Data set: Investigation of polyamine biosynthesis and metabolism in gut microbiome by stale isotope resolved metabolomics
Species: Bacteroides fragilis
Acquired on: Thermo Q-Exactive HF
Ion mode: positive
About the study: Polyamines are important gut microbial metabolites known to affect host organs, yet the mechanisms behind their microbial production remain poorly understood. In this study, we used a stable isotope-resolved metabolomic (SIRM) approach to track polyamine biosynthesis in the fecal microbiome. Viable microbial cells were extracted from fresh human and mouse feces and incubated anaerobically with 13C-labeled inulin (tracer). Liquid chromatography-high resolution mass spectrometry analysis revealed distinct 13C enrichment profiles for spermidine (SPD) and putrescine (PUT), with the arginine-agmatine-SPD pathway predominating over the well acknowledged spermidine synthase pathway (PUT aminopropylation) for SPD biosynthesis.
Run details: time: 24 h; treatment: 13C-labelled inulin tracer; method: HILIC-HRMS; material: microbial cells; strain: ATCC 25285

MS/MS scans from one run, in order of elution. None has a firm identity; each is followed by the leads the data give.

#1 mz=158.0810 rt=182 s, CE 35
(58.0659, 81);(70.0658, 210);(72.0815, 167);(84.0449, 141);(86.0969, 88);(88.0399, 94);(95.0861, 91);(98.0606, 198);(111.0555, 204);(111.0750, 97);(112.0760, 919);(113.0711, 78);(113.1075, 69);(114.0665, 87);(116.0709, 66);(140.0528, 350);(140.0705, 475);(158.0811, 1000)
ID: Likely formula C7H11NO3 ([M+H]+, ion C7H12NO3+). The spectrum may be mixed.
Ranked candidates for C7H11NO3 [M+H]+: N-acetylproline, CC(=O)N1CCCC1C(=O)O (0.17); not listed (0.83)
Assigned peaks: 58.0659: C3H8N+; 70.0658: C4H8N+ (C3H4O3 lost); 72.0815: C4H10N+ (C3H2O3 lost); 84.0449: C4H6NO+ (C3H6O2 lost); 86.0969: C5H12N+ (C2O3 lost); 88.0399: C3H6NO2+ (C4H6O lost); 98.0606: C5H8NO+ (C2H4O2 lost); 112.0760: C6H10NO+ (CH2O2 lost); 116.0709: C5H10NO2+ (C2H2O lost); 140.0705: C7H10NO2+ (H2O lost); 158.0811: precursor

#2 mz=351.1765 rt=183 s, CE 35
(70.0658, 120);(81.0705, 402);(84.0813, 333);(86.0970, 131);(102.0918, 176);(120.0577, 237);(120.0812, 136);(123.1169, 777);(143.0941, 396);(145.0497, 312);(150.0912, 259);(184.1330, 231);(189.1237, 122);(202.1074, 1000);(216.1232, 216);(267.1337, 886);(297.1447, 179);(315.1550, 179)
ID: Best ion formula, uncertain: C14H27N2O8+. This spectrum alone may not be enough to confirm it. The spectrum may be mixed.
Assigned peaks: 70.0658: C4H8N+; 81.0705: C6H9+; 84.0813: C5H10N+; 86.0970: C5H12N+; 102.0918: C5H12NO+; 120.0577: C8H8O+•; 120.0812: C8H10N+; 123.1169: C9H15+; 145.0497: C6H9O4+; 150.0912: C9H12NO+; 184.1330: C10H18NO2+; 189.1237: C8H17N2O3+; 202.1074: C9H16NO4+; 216.1232: C10H18NO4+; 267.1337: C13H19N2O4+ (CH8O4 lost); 297.1447: C14H21N2O5+ (3 H2O lost); 315.1550: C14H23N2O6+ (2 H2O lost)

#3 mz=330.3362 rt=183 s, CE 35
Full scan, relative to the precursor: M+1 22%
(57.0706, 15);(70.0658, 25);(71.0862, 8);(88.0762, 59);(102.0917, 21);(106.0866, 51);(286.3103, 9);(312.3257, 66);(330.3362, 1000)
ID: Composition C20H44NO2+; not identified further.
Assigned peaks: 57.0706: C4H9+; 71.0862: C5H11+; 286.3103: C18H40NO+ (C2H4O lost); 330.3362: precursor

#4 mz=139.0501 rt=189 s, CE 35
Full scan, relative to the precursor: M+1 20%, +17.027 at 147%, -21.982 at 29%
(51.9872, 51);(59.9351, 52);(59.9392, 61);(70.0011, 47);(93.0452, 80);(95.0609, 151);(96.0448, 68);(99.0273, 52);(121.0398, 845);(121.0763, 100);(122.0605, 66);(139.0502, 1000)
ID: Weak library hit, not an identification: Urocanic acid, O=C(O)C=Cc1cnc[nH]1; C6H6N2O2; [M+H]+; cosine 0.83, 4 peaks. Mass differences fit H2O to 121.0398, CO2 to 95.0609. Small ions: 96.0448 C5H6NO+, 95.0609 C5H7N2+, 93.0452 C5H5N2+.

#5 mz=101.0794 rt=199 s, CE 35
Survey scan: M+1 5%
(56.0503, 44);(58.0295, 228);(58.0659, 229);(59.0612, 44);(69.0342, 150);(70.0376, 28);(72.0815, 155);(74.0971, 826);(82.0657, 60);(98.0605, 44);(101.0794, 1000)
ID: No annotation.

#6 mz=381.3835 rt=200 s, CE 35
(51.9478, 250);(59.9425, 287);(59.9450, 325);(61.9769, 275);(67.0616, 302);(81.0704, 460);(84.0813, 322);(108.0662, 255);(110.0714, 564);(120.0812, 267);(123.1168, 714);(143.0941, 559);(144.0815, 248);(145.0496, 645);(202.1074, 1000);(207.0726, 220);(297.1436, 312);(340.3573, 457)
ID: Small ions: 144.0815 C10H10N+, 123.1168 C9H15+, 120.0812 C8H10N+, 110.0714 C5H8N3+, 108.0662 C3H10NO3+, 84.0813 C5H10N+, 81.0704 C6H9+. Possible markers: 120.0812 (phenylalanine immonium), 110.0714 (histidine immonium), 84.0813 (lysine or pipecolate immonium).

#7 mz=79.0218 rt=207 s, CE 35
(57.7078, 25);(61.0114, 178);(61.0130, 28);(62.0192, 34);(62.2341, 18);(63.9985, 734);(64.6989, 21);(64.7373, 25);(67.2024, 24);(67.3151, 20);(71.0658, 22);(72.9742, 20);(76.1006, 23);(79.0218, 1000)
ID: Best ion formula, uncertain: C2H7OS+.
Ranked candidates for C2H6OS [M+H]+: Dimethyl sulfoxide, C[S+](C)[O-] (0.41); 2-Mercaptoethanol, OCCS (0.04); not listed (0.55)
Assigned peaks: 61.0114: C2H5S+ (H2O lost); 79.0218: precursor

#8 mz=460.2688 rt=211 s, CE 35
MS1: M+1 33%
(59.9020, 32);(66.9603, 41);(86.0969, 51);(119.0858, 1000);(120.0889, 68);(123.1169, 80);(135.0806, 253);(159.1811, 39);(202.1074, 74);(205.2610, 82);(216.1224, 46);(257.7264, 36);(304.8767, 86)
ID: Candidate ion formulas, none certain: C26H38NO6+ 0.79. Assuming C26H38NO6+: peaks explained: 202.1074 C9H16NO4+, 135.0806 C9H11O+, 123.1169 C9H15+, 119.0858 C9H11+, 86.0969 C5H12N+.

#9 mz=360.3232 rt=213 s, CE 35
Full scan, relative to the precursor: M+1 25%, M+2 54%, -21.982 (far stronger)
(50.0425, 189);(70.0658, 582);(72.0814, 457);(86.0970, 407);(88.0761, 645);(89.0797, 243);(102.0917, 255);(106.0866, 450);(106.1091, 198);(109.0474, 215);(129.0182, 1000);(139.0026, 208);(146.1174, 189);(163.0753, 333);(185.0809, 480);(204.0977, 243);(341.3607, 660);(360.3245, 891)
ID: Composition C22H43NNaO+; not identified further. Another ion of the same compound would help confirm this.

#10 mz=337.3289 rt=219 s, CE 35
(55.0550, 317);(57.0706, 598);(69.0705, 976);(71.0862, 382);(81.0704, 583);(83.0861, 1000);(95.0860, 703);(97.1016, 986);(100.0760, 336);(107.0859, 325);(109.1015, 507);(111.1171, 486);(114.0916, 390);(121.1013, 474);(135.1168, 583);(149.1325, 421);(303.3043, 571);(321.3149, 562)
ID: Likely the lipid FA 22:2 amide (C22H41NO, [M+H]+). What was isolated is the M+1 isotope of that ion.

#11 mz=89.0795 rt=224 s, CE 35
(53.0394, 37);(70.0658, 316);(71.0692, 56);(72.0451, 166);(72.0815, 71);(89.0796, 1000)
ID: Unknown. The spectrum may be mixed.

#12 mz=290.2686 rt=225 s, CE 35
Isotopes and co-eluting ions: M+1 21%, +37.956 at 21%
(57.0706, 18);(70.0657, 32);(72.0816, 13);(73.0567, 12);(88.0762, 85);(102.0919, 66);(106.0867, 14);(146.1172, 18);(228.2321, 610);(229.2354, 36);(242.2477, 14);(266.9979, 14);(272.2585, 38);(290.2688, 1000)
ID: Likely formula C16H35NO3 ([M+H]+, ion C16H36NO3+).
Ranked candidates for C16H35NO3 [M+H]+: N,N-bis(2-hydroxyethyl)dodecan-1-amine oxide, CCCCCCCCCCCC[N+]([O-])(CCO)CCO (0.23); 2-[decyl-[2-(2-hydroxyethoxy)ethyl]amino]ethanol, CCCCCCCCCCN(CCO)CCOCCO (0.21); 1-[bis(2-hydroxyethyl)amino]dodecan-2-ol, CCCCCCCCCCC(O)CN(CCO)CCO (0.05); not listed (0.51)
Assigned peaks: 70.0657: C4H8N+; 88.0762: C4H10NO+; 102.0919: C5H12NO+; 228.2321: C14H30NO+ (C2H6O2 lost); 272.2585: C16H34NO2+ (H2O lost); 290.2688: precursor

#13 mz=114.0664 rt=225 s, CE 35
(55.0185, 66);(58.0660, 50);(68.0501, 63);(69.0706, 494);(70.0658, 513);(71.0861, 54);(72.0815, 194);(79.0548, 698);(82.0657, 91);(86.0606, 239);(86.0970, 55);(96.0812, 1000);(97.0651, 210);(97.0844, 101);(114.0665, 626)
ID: Composition C4H8N3O+; not identified further. The spectrum may be mixed.

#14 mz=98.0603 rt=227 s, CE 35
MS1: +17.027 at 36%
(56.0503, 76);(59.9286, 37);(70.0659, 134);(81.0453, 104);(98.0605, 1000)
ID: Best ion formula, uncertain: C5H8NO+. Possibly formed in the source.
Assigned peaks: 56.0503: C3H6N+ (C2H2O lost); 70.0659: C4H8N+ (CO lost); 98.0605: precursor

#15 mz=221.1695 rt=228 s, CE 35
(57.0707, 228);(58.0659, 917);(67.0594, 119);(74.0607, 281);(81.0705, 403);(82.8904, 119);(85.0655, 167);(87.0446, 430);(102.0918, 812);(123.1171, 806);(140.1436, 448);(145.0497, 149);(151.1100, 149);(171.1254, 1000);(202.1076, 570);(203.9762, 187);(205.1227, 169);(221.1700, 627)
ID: Small ions: 102.0918 C5H12NO+, 74.0607 C3H8NO+.

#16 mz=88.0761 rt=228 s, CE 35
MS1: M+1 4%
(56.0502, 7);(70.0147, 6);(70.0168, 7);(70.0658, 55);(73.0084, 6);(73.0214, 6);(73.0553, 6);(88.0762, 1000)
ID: Mass differences fit H2O to 70.0658, CH4O to 56.0502. Small ions: 70.0658 C4H8N+. Possible markers: 70.0658 (proline immonium).

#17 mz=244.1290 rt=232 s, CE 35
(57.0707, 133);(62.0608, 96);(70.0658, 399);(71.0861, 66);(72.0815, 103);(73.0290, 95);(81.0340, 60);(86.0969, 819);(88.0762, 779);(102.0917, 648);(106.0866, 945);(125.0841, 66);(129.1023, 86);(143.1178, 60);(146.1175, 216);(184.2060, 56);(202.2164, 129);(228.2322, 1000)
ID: Best ion formula, uncertain: C10H18N3O4+. The spectrum may be mixed.
Assigned peaks: 57.0707: C4H9+; 62.0608: C2H8NO+; 70.0658: C4H8N+; 71.0861: C5H11+; 72.0815: C4H10N+; 73.0290: C3H5O2+; 81.0340: C5H5O+; 86.0969: C5H12N+; 88.0762: C4H10NO+; 102.0917: C5H12NO+; 106.0866: C4H12NO2+; 129.1023: C6H13N2O+; 143.1178: C7H15N2O+; 146.1175: C7H16NO2+ (C3H2N2O2 lost)

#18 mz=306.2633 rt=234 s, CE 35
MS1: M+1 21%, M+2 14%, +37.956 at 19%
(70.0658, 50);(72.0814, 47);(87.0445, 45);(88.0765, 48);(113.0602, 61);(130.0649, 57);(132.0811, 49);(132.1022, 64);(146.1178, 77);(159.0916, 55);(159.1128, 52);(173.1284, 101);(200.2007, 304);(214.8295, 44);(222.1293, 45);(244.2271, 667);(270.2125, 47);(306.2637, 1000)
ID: [M+H]+ of C16H35NO4; best candidate, uncertain: 2-[2-[2-(2-hydroxyethoxy)ethyl-octylamino]ethoxy]ethanol, CCCCCCCCN(CCOCCO)CCOCCO.
Ranked candidates for C16H35NO4 [M+H]+: 2-[2-[2-(2-hydroxyethoxy)ethyl-octylamino]ethoxy]ethanol, CCCCCCCCN(CCOCCO)CCOCCO (0.54); not listed (0.46)
Assigned peaks: 70.0658: C4H8N+; 72.0814: C4H10N+; 87.0445: C4H7O2+; 88.0765: C4H10NO+; 113.0602: C6H9O2+; 132.1022: C6H14NO2+; 146.1178: C7H16NO2+; 200.2007: C12H26NO+; 244.2271: C14H30NO2+ (C2H6O2 lost); 306.2637: precursor

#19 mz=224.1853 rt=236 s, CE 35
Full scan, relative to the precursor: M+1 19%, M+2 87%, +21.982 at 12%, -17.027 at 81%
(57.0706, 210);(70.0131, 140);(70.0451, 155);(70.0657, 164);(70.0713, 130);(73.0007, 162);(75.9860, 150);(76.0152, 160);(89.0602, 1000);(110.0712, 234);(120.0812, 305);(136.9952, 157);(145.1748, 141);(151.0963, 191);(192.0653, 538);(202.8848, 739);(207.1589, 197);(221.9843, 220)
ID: Best ion formula, uncertain: C10H26NO4+.

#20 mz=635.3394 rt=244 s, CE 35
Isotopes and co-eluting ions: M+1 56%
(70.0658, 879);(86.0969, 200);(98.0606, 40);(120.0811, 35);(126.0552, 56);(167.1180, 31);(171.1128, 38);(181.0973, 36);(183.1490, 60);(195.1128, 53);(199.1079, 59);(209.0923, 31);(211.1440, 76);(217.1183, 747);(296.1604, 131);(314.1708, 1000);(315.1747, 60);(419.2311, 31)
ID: Likely formula C30H46N6O9 ([M+H]+, ion C30H47N6O9+).
Ranked candidates for C30H46N6O9 [M+H]+: CC(C)CC(NC(=O)C1CCCN1C(=O)C1CCC(=O)N1)C(=O)N1CCCC1C(=O)N1CCCC1C(=O)NC(C(=O)O)C(C)O (in silico) (0.12); not listed (0.88)
Assigned peaks: 70.0658: C4H8N+; 86.0969: C5H12N+; 98.0606: C5H8NO+; 126.0552: C6H8NO2+; 183.1490: C10H19N2O+; 195.1128: C10H15N2O2+; 199.1079: C9H15N2O3+; 211.1440: C11H19N2O2+; 217.1183: C9H17N2O4+; 296.1604: C14H22N3O4+

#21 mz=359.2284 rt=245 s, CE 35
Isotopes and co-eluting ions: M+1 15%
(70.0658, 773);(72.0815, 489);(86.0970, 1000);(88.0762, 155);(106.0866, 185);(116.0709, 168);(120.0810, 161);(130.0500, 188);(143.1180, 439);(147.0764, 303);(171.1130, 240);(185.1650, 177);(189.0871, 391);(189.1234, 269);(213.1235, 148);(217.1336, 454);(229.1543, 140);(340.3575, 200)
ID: Best ion formula, uncertain: C16H31N4O5+.
Assigned peaks: 70.0658: C4H8N+; 72.0815: C4H10N+; 86.0970: C5H12N+; 88.0762: C4H10NO+; 106.0866: C4H12NO2+; 116.0709: C5H10NO2+; 120.0810: C8H10N+; 130.0500: C5H8NO3+; 143.1180: C7H15N2O+; 147.0764: C5H11N2O3+; 171.1130: C8H15N2O2+; 185.1650: C10H21N2O+; 189.0871: C7H13N2O4+; 189.1234: C8H17N2O3+; 213.1235: C10H17N2O3+; 217.1336: C13H17N2O+; 229.1543: C11H21N2O3+

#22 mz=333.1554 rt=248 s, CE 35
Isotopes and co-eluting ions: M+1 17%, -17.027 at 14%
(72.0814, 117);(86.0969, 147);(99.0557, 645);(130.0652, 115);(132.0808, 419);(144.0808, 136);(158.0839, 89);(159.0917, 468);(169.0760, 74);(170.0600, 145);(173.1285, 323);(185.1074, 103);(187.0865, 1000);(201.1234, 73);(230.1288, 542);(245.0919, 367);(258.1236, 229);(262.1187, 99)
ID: [M+H]+ of C16H20N4O4; probably CC(N)C(=O)NC(Cc1c[nH]c2ccccc12)C(=O)NCC(=O)O or a near isomer.
Ranked candidates for C16H20N4O4 [M+H]+: CC(N)C(=O)NC(Cc1c[nH]c2ccccc12)C(=O)NCC(=O)O (0.73); not listed (0.27)
Assigned peaks: 72.0814: C4H10N+; 86.0969: C5H12N+; 99.0557: C4H7N2O+; 130.0652: C9H8N+; 132.0808: C9H10N+; 144.0808: C10H10N+; 159.0917: C10H11N2+; 169.0760: C11H9N2+; 170.0600: C11H8NO+; 173.1285: C8H17N2O2+; 185.1074: C12H13N2+; 187.0865: C11H11N2O+; 201.1234: C9H17N2O3+; 230.1288: C13H16N3O+; 245.0919: C13H13N2O3+ (C3H8N2O lost); 258.1236: C14H16N3O2+ (C2H5NO2 lost); 262.1187: C13H16N3O3+ (C3H5NO lost)

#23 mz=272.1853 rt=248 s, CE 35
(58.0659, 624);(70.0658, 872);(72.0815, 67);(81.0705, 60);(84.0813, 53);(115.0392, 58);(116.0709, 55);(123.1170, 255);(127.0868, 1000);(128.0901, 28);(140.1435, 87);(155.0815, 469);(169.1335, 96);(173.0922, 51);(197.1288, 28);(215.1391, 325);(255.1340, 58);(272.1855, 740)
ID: Likely formula C14H25NO4 ([M+H]+, ion C14H26NO4+). The spectrum may be mixed.

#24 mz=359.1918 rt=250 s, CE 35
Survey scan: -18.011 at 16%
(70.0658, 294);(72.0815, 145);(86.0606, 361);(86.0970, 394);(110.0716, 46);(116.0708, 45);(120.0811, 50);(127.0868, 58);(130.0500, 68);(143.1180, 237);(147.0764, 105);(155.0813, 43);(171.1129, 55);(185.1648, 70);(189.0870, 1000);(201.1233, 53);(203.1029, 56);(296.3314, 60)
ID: Best ion formula, uncertain: C15H27N4O6+. Another ion of the same compound would help confirm this.
Assigned peaks: 70.0658: C4H8N+; 72.0815: C4H10N+; 86.0606: C4H8NO+; 86.0970: C5H12N+; 110.0716: C5H8N3+; 116.0708: C5H10NO2+; 120.0811: C8H10N+; 127.0868: C6H11N2O+; 130.0500: C5H8NO3+; 143.1180: C7H15N2O+; 147.0764: C5H11N2O3+; 155.0813: C7H11N2O2+; 171.1129: C8H15N2O2+; 185.1648: C10H21N2O+; 189.0870: C7H13N2O4+; 201.1233: C9H17N2O3+; 203.1029: C8H15N2O4+

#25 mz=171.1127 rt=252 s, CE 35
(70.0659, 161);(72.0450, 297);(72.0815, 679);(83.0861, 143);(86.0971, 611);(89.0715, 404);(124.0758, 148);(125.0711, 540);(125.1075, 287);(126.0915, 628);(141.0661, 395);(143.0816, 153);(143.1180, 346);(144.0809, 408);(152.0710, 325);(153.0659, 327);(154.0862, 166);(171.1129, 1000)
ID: Likely formula C8H14N2O2 ([M+H]+, ion C8H15N2O2+). The spectrum may be mixed.
Assigned peaks: 70.0659: C4H8N+; 72.0450: C3H6NO+ (C5H9NO lost); 72.0815: C4H10N+ (C4H5NO2 lost); 83.0861: C6H11+ (C2H4N2O2 lost); 86.0971: C5H12N+ (C3H3NO2 lost); 89.0715: C3H9N2O+ (C5H6O lost); 124.0758: C7H10NO+ (CH5NO lost); 125.0711: C6H9N2O+ (C2H6O lost); 125.1075: C7H13N2+ (CH2O2 lost); 126.0915: C7H12NO+ (CH3NO lost); 141.0661: C6H9N2O2+ (C2H6 lost); 143.0816: C6H11N2O2+ (C2H4 lost); 143.1180: C7H15N2O+ (CO lost); 154.0862: C8H12NO2+ (NH3 lost); 171.1129: precursor
